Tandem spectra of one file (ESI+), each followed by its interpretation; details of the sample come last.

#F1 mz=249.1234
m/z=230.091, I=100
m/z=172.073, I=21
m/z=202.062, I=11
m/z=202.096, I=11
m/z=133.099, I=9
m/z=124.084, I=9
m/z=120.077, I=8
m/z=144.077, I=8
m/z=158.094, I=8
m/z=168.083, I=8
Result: Tentative composition C13H17N2O3+. This scan alone may not settle the call. Much of the strong signal is not assigned to this ion. tR 1.7 min.

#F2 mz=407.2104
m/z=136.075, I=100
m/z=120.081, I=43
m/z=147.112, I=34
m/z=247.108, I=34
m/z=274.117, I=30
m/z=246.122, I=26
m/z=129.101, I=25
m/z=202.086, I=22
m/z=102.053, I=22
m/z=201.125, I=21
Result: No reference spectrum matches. No confident formula. By mass alone: 147.112 C6H15N2O2+, 120.081 C8H10N+. Often a marker: 120.081 (phenylalanine immonium); isomers are possible. tR 1.9 min.

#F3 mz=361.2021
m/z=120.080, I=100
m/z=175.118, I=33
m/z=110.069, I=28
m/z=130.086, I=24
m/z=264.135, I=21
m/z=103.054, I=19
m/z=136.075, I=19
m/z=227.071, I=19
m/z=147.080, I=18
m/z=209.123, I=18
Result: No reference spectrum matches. No confident formula. By mass alone: 130.086 C6H12NO2+, 120.080 C8H10N+, 103.054 C8H7+. Often a marker: 120.080 (phenylalanine immonium); isomers are possible. tR 1.9 min.

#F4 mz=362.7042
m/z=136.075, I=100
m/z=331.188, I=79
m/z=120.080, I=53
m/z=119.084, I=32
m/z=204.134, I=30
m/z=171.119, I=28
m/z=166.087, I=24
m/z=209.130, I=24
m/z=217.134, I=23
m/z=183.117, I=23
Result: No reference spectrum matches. No confident formula. By mass alone: 120.080 C8H10N+. Often a marker: 120.080 (phenylalanine immonium); isomers are possible. tR 2.0 min.

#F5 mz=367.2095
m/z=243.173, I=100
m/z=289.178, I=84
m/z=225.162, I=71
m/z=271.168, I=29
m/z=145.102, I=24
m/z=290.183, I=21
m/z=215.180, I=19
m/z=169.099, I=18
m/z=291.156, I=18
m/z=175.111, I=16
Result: Ion C20H31O6+, likely [M+H]+ of C20H30O6; structure open. (p = 0.75). tR 2.1 min.
Peak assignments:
  291.156 C17H23O4+ (C3H8O2 lost)
  289.178 C18H25O3+ (C2H6O3 lost)
  271.168 C18H23O2+ (C2H8O4 lost)
  243.173 C17H23O+
  225.162 C17H21+
  175.111 C12H15O+

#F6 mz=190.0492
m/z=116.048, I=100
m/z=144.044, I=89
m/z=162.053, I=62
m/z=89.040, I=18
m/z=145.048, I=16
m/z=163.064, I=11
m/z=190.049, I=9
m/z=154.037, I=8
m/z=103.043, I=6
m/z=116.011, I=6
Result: Likely Kynurenic acid, O=C(O)c1cc(=O)c2ccccc2[nH]1 (C10H7NO3, [M+H]+). This scan alone may not settle the call. (p = 0.83). tR 2.2 min.
Peak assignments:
  190.049 C10H8NO3+ (precursor)
  144.044 C9H6NO+ (CH2O2 lost)
  116.048 C8H6N+ (C2H2O3 lost)
Candidates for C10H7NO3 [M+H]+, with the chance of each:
  Kynurenic acid, O=C(O)c1cc(=O)c2ccccc2[nH]1 0.83
  something else 0.17

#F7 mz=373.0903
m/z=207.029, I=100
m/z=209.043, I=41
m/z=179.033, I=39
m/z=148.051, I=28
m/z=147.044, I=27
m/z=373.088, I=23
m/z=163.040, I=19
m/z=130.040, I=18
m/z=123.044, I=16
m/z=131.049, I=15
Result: Tentatively COc1c2c(cc3ccc(=O)oc13)OC(c1ccc(O)c(O)c1)C(CO)O2 or a related isomer (C19H16O8, [M+H]+). Likely class: Coumarinolignans. (p = 0.52). tR 2.2 min.
Peak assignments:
  373.088 C19H17O8+ (precursor)
  209.043 C10H9O5+
  207.029 C10H7O5+
  179.033 C9H7O4+
  148.051 C9H8O2+•
  147.044 C9H7O2+
  131.049 C9H7O+
  123.044 C7H7O2+
Candidates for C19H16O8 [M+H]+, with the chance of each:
  COc1c2c(cc3ccc(=O)oc13)OC(c1ccc(O)c(O)c1)C(CO)O2 0.17
  COc1cc2ccc(=O)oc2c2c1OC(c1ccc(O)c(O)c1)C(CO)O2 (in silico) 0.08
  COc1cc2ccc(=O)oc2c2c1OC(CO)C(c1ccc(O)c(O)c1)O2 (in silico) 0.04
  something else 0.71

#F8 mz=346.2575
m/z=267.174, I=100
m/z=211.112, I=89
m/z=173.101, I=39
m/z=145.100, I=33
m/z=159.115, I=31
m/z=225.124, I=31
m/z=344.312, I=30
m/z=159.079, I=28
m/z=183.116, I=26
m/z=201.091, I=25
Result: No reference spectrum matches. No confident formula. By mass alone: 145.100 C11H13+. tR 2.2 min.

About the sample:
Organism or sample type: Mus musculus
Instrument: impact
Sample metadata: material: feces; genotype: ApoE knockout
Study: ApoE-Knockout Mice Hypoxia Antibiotics
Tags: Fecal, Mouse, Hypoxia
